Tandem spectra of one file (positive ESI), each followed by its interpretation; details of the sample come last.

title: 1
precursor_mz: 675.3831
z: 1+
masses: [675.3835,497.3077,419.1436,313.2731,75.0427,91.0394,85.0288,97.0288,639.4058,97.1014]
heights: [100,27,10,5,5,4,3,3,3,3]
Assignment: Low-mass fragments fit 97.1014 C7H13+, 97.0288 C5H5O2+, 91.0394 C3H7O3+, 85.0288 C4H5O2+. No confident formula. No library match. Retention 11.5 min.

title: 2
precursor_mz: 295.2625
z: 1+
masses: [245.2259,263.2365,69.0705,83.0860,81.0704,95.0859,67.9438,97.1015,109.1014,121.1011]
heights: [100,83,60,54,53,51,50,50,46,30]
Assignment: A weak lead: FA 18:1;O methyl ester, C19H36O3, [M+H-H2O]+. (p = 0.66). Retention 11.5 min.
Peak assignments: 263.2365: C18H31O+ (CH4O lost); 245.2259: C18H29+ (CH6O2 lost); 121.1011: C9H13+; 109.1014: C8H13+; 97.1015: C7H13+; 95.0859: C7H11+; 83.0860: C6H11+; 81.0704: C6H9+; 69.0705: C5H9+

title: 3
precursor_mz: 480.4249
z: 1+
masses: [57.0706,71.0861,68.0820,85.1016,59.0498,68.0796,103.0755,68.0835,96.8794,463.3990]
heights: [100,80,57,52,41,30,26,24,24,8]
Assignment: Likely formula C26H54O6 ([M+NH4]+, ion C26H58NO6+). (p = 0.86). Retention 11.6 min.
Ranked candidates for C26H54O6 [M+NH4]+: CCCCCCCCCCCCOCC(C)OCC(C)OCC(C)OCC(C)OCCO (in silico): 6%; CCCCCCCCCCCOCC(C)OCC(C)OCC(C)OCC(C)OCC(C)O (in silico): 5%; not listed: 89%
Peak assignments: 463.3990: C26H55O6+ (NH3 lost); 103.0755: C5H11O2+; 85.1016: C6H13+; 71.0861: C5H11+; 59.0498: C3H7O+; 57.0706: C4H9+

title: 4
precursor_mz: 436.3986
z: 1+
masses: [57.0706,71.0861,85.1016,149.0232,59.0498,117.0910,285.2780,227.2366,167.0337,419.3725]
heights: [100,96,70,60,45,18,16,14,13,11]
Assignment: Tentatively CCCCCCCCCCCCOCC(C)OCC(C)OCC(C)OCC(C)O or a related isomer (C24H50O5, [M+NH4]+). Class: Organooxygen compounds. (p = 0.51). Retention 11.6 min.
Ranked candidates for C24H50O5 [M+NH4]+: CCCCCCCCCCCCOCC(C)OCC(C)OCC(C)OCC(C)O: 43%; 2-[2-[2-(2-dodecoxypropoxy)propoxy]propoxy]propan-1-ol, CCCCCCCCCCCCOC(C)COC(C)COC(C)COC(C)CO: 21%; not listed: 36%
Peak assignments: 419.3725: C24H51O5+ (NH3 lost); 227.2366: C15H31O+; 117.0910: C6H13O2+; 85.1016: C6H13+; 71.0861: C5H11+; 59.0498: C3H7O+; 57.0706: C4H9+

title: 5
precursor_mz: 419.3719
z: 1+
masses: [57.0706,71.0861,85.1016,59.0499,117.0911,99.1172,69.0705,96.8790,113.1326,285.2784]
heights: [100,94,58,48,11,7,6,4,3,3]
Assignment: Tentatively CCCCCCCCCCCCOCC(C)OCC(C)OCC(C)OCC(C)O or a related isomer (C24H50O5, [M+H]+). Class: Organooxygen compounds. (p = 0.51). Retention 11.7 min.
Ranked candidates for C24H50O5 [M+H]+: CCCCCCCCCCCCOCC(C)OCC(C)OCC(C)OCC(C)O: 36%; 2-[2-[2-(2-dodecoxypropoxy)propoxy]propoxy]propan-1-ol, CCCCCCCCCCCCOC(C)COC(C)COC(C)COC(C)CO: 20%; not listed: 44%
Peak assignments: 117.0911: C6H13O2+; 99.1172: C7H15+; 85.1016: C6H13+; 71.0861: C5H11+; 69.0705: C5H9+; 59.0499: C3H7O+; 57.0706: C4H9+

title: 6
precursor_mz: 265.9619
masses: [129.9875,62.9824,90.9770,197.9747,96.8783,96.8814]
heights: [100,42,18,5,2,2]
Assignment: Likely inorganic or metal-containing ion. (p = 0.80). Retention 11.8 min.

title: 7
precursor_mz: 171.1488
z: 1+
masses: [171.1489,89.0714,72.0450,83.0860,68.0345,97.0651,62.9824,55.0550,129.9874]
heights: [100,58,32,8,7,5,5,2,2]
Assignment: Likely formula C9H18N2O ([M+H]+, ion C9H19N2O+). (p = 0.89). Retention 11.8 min.
Ranked candidates for C9H18N2O [M+H]+: 3-Cyclohexyl-1,1-dimethylurea, CN(C)C(=O)NC1CCCCC1: 28%; not listed: 72%
Peak assignments: 171.1489: C9H19N2O+ (precursor); 97.0651: C6H9O+ (C3H10N2 lost); 89.0714: C3H9N2O+ (C6H10 lost); 83.0860: C6H11+ (C3H8N2O lost); 72.0450: C3H6NO+ (C6H13N lost); 55.0550: C4H7+

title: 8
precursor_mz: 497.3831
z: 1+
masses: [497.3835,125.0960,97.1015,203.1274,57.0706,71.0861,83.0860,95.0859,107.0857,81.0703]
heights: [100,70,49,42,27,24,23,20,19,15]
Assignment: Tentative composition C29H53O6+. (p = 0.80). Retention 11.8 min.
Peak assignments: 497.3835: C29H53O6+ (precursor); 203.1274: C10H19O4+; 125.0960: C8H13O+; 107.0857: C8H11+; 97.1015: C7H13+; 95.0859: C7H11+; 83.0860: C6H11+; 81.0703: C6H9+; 71.0861: C5H11+; 57.0706: C4H9+

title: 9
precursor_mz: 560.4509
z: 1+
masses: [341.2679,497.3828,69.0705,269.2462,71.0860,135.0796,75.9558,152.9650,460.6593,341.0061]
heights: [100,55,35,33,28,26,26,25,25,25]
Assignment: Tentative composition C29H63NNaO7+. Another ion of the same compound would help confirm this. Retention 11.8 min.

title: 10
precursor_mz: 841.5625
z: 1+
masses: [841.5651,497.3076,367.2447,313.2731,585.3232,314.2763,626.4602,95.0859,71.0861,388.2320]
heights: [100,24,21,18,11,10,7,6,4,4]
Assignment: Likely formula C44H82O13 ([M+Na]+, ion C44H82NaO13+). Class: Saccharolipids. (p = 0.81). Retention 11.9 min.
Peak assignments: 841.5651: C44H82NaO13+ (precursor); 497.3076: C25H46NaO8+; 367.2447: C19H36NaO5+; 313.2731: C19H37O3+; 95.0859: C7H11+; 71.0861: C5H11+

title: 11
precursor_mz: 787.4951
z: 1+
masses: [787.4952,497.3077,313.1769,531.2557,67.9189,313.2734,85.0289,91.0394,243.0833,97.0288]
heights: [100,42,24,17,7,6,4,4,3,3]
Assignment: Likely formula C43H72O11 ([M+Na]+, ion C43H72NaO11+). (p = 0.83). Retention 11.9 min.
Peak assignments: 787.4952: C43H72NaO11+ (precursor); 531.2557: C27H40NaO9+; 497.3077: C25H46NaO8+; 313.2734: C19H37O3+; 313.1769: C18H26NaO3+; 243.0833: C9H16NaO6+; 97.0288: C5H5O2+; 91.0394: C3H7O3+; 85.0289: C4H5O2+

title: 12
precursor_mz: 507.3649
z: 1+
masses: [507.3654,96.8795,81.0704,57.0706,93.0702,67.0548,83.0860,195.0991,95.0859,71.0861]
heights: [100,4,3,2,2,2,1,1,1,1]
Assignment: Likely formula C28H52O6 ([M+Na]+, ion C28H52NaO6+). Class: Fatty Acyls. Another ion of the same compound would help confirm this. (p = 0.92). Retention 11.9 min.
Peak assignments: 507.3654: C28H52NaO6+ (precursor); 195.0991: C9H16NaO3+; 95.0859: C7H11+; 93.0702: C7H9+; 83.0860: C6H11+; 81.0704: C6H9+; 71.0861: C5H11+; 67.0548: C5H7+; 57.0706: C4H9+

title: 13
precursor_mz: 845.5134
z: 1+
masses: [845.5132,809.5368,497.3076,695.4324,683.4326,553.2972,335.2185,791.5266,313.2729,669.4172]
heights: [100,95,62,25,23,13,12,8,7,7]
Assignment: No confident formula. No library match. Retention 11.9 min.

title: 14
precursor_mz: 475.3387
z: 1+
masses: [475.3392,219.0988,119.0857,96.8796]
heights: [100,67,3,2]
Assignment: Tentative composition C27H48NaO5+. (p = 0.81). Retention 11.9 min.
Peak assignments: 475.3392: C27H48NaO5+ (precursor); 219.0988: C11H16NaO3+; 119.0857: C9H11+

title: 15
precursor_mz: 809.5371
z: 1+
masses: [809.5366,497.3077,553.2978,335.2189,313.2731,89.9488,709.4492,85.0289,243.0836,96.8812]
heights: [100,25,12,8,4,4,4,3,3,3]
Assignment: Low-mass fragments fit 85.0289 C4H5O2+. No confident formula. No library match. Retention 11.9 min.

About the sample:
Source given for the study: environmental samples
Extract: PPL solid-phase extraction
Material: algae extract
Method: laboratory 9
Dataset: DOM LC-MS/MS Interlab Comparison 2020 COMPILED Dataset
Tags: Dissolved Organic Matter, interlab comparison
